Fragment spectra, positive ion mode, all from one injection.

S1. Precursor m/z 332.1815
(55.0542 : 6)(C4H7+) (72.0803 : 100)(C4H10N+) (84.0778 : 5) (98.0854 : 4) (137.0475 : 5) (143.1568 : 4) (158.1191 : 4) (159.0779 : 4) (171.1506 : 20) (171.9910 : 4) (172.1519 : 6) (194.8781 : 4) (199.1453 : 4) (199.1586 : 3) (210.9213 : 3) (233.1129 : 15)(C9H17N2O5+ (C5H9NO lost)) (239.1656 : 3) (260.9032 : 3)
Likely formula C14H25N3O6 ([M+H]+, ion C14H26N3O6+). Class: Polypeptides. A better scan would help confirm this. Eluted at 3.2 min.
Structure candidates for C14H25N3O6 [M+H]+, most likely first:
- Val-Val-Asp, CC(C)C(N)C(=O)NC(C(=O)NC(CC(=O)O)C(=O)O)C(C)C 0.44
- other 0.56

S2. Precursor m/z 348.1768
(72.0815 : 17)(C4H10N+) (84.0443 : 35)(C4H6NO+) (86.0957 : 100)(C5H12N+) (102.0546 : 47)(C4H8NO2+) (106.0498 : 54)(C3H8NO3+) (120.0650 : 9)(C4H10NO3+) (129.0664 : 9)(C5H9N2O2+) (131.1170 : 8)(C6H15N2O+) (187.1057 : 8) (197.1282 : 33)(C10H17N2O2+) (198.1316 : 10) (201.1229 : 17)(C9H17N2O3+) (215.1393 : 68)(C10H19N2O3+) (216.1418 : 13) (217.0806 : 9) (219.1335 : 8)(C9H19N2O4+) (229.1138 : 8) (231.0967 : 9)(C9H15N2O5+)
[M+H]+ of C14H25N3O7; a weak lead is Glu-Leu-Ser, CC(C)CC(NC(=O)C(N)CCC(=O)O)C(=O)NC(CO)C(=O)O or something close to it. Class: Polypeptides. Eluted at 3.2 min.
Structure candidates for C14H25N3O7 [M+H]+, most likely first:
- Glu-Leu-Ser, CC(C)CC(NC(=O)C(N)CCC(=O)O)C(=O)NC(CO)C(=O)O 0.04
- Leu-Glu-Ser, CC(C)CC(N)C(=O)NC(CCC(=O)O)C(=O)NC(CO)C(=O)O 0.04
- Ile-Glu-Ser, CCC(C)C(N)C(=O)NC(CCC(=O)O)C(=O)NC(CO)C(=O)O 0.04
- other 0.88

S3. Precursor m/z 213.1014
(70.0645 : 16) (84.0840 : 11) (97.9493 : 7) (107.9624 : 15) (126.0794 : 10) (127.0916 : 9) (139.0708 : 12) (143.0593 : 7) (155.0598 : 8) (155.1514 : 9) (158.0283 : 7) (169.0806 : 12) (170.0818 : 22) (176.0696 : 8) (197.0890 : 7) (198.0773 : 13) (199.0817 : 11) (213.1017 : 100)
Ion formula C13H13N2O+; adduct and structure open. A better scan would help confirm this. Eluted at 3.3 min.

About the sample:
Species: Pseudomonas aeruginosa
Instrument: timsTOF Pro
Preparation in this study: Cell pellets extracted in methanol with internal standards, dried, resuspended in 50% acetonitrile with 0.1% formic acid; reversed-phase C18 UHPLC on a Bruker timsTOF Pro, ESI positive.
Sample: strain: isolate F1959; material: bacterial cell pellet; method: reversed-phase C18 LC-MS, ESI positive, timsTOF Pro; medium: LB medium; extract: methanol; time: grown to OD600 about 2
Project: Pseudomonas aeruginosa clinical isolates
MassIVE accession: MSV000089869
